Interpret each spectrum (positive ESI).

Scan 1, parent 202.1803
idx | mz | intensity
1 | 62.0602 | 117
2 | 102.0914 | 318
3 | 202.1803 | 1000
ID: Tentatively 4-Hydroxy-1-(2-hydroxyethyl)-2,2,6,6-tetramethylpiperidine, CC1(C)CC(O)CC(C)(C)N1CCO (C11H23NO2, [M+H]+).
Peak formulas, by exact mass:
62.0602 C2H8NO+ (C9H16O lost)
102.0914 C5H12NO+ (C6H12O lost)
202.1803 C11H24NO2+ precursor
Structure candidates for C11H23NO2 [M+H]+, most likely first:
57% 4-Hydroxy-1-(2-hydroxyethyl)-2,2,6,6-tetramethylpiperidine, CC1(C)CC(O)CC(C)(C)N1CCO
43% other

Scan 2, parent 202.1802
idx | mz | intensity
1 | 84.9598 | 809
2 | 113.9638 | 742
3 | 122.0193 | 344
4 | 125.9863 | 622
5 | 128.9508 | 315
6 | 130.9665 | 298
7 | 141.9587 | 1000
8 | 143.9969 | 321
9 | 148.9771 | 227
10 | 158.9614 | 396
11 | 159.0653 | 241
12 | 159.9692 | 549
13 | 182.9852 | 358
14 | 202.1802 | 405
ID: The ion is C11H24NO2+. This scan alone may not settle the call. Some main peaks are unassigned, so the spectrum may be mixed.

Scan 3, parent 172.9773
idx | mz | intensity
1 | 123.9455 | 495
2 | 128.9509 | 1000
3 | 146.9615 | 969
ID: Likely iron adduct ion: FeC4H7NO3+.
